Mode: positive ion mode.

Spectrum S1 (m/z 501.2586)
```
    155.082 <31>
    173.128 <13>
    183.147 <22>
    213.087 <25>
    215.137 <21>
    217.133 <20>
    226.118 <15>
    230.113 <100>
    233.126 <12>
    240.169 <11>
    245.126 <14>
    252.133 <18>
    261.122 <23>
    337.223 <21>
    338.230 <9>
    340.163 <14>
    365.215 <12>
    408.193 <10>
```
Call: Formula candidates: C27H37N2O7+, score 0.10. Elutes at 4.5 min.

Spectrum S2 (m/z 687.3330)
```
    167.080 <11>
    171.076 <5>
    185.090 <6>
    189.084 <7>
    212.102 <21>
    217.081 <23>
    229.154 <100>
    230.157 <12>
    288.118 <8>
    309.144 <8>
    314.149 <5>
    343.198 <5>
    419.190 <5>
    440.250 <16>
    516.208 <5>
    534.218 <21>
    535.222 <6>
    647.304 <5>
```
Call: Not annotated. Elutes at 4.7 min.

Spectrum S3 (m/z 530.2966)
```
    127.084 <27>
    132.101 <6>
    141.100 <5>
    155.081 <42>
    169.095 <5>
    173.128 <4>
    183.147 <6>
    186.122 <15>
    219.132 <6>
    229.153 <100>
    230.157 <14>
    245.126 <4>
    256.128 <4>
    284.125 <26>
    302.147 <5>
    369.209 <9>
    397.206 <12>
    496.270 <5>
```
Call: [M+H]+ of C27H39N5O6; a weak lead is CCC(C)C(NC(=O)C1CCCN1C(=O)C(Cc1ccccc1)NC(=O)C1CCCN1C(=O)CN)C(=O)O or something close to it. Confidence 0.52. Elutes at 4.5 min.
Peaks: 132.101 C6H14NO2+ | 155.081 C7H11N2O2+ | 169.095 C8H13N2O2+ | 173.128 C8H17N2O2+ | 186.122 C8H16N3O2+ | 219.132 C9H19N2O4+ | 229.153 C11H21N2O3+ | 245.126 C14H17N2O2+ | 397.206 C18H29N4O6+
Candidates for C27H39N5O6 [M+H]+, with the chance of each: CCC(C)C(NC(=O)C1CCCN1C(=O)C(Cc1ccccc1)NC(=O)C1CCCN1C(=O)CN)C(=O)O 0.29 | CC(C)CC(NC(=O)C1CCCN1C(=O)C(Cc1ccccc1)NC(=O)C1CCCN1C(=O)CN)C(=O)O 0.17 | none of these 0.54

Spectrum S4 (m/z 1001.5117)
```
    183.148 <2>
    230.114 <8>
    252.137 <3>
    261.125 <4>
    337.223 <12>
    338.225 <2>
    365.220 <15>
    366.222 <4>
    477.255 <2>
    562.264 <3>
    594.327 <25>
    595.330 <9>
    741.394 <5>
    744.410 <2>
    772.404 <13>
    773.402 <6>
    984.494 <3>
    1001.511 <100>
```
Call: [M+H]+ of C50H68N10O12; a weak lead is CCC(C)C(NC(=O)C1CCCN1C(=O)CNC(=O)C1CCCN1C(=O)C(Cc1ccccc1)NC(=O)C1CCCN1C(=O)C(N)Cc1ccc(O)cc1)C(=O)N1CCCC1C(=O)NC(CC(N)=O)C(=O)O or something close to it. Confidence 0.51. Elutes at 4.5 min.
Peaks: 183.148 C10H19N2O+ | 252.137 C17H18NO+ | 1001.511 C50H69N10O12+ (precursor)
Candidates for C50H68N10O12 [M+H]+, with the chance of each: CCC(C)C(NC(=O)C1CCCN1C(=O)CNC(=O)C1CCCN1C(=O)C(Cc1ccccc1)NC(=O)C1CCCN1C(=O)C(N)Cc1ccc(O)cc1)C(=O)N1CCCC1C(=O)NC(CC(N)=O)C(=O)O 0.26 | none of these 0.74

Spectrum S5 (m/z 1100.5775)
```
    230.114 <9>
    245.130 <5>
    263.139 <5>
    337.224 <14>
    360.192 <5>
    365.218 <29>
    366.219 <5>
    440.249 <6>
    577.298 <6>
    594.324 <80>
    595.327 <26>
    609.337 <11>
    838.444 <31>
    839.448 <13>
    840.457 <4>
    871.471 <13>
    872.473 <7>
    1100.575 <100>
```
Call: Composition C55H78N11O13+; not identified further. Class: Carboxylic acids and derivatives. Confidence 0.98. Elutes at 4.7 min.
Peaks: 263.139 C14H19N2O3+ | 1100.575 C55H78N11O13+ (precursor)

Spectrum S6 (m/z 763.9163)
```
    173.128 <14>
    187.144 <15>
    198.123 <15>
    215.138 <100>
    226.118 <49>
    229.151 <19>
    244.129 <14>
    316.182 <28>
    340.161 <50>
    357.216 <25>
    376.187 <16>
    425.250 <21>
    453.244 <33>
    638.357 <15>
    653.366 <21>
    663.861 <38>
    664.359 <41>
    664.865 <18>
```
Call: Unknown. Elutes at 4.6 min.

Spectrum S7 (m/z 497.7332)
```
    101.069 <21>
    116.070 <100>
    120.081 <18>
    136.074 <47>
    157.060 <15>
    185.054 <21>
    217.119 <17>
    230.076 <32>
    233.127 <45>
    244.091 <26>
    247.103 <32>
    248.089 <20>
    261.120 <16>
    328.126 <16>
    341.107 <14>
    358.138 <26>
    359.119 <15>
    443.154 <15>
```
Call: Low-mass fragments fit 120.081 C8H10N+, 116.070 C5H10NO2+, 101.069 C4H9N2O+. Often a marker: 120.081 (phenylalanine immonium); isomers are possible. Elutes at 4.6 min.

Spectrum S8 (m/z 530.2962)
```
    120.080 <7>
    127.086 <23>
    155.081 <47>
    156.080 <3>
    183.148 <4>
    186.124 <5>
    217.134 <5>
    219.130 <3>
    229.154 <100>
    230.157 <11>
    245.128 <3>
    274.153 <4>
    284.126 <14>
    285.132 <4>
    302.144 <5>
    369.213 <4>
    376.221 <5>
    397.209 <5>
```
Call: [M+H]+ of C27H39N5O6; a weak lead is CCC(C)C(NC(=O)C1CCCN1C(=O)C(Cc1ccccc1)NC(=O)C1CCCN1C(=O)CN)C(=O)O or something close to it. Confidence 0.51. Elutes at 4.6 min.
Peaks: 120.080 C8H10N+ | 127.086 C6H11N2O+ | 155.081 C7H11N2O2+ | 183.148 C10H19N2O+ | 217.134 C13H17N2O+ | 229.154 C11H21N2O3+ | 274.153 C15H20N3O2+ | 284.126 C17H18NO3+ | 302.144 C11H20N5O5+ | 376.221 C20H30N3O4+
Candidates for C27H39N5O6 [M+H]+, with the chance of each: CCC(C)C(NC(=O)C1CCCN1C(=O)C(Cc1ccccc1)NC(=O)C1CCCN1C(=O)CN)C(=O)O 0.29 | CC(C)CC(NC(=O)C1CCCN1C(=O)C(Cc1ccccc1)NC(=O)C1CCCN1C(=O)CN)C(=O)O 0.17 | none of these 0.54

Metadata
Source: Staphylococcus aureus
Instrument: impact
Sample metadata: medium: RPMI + 10% LB; method: positive polarity, MS2; strain: D592; time: 3.75 h
Title: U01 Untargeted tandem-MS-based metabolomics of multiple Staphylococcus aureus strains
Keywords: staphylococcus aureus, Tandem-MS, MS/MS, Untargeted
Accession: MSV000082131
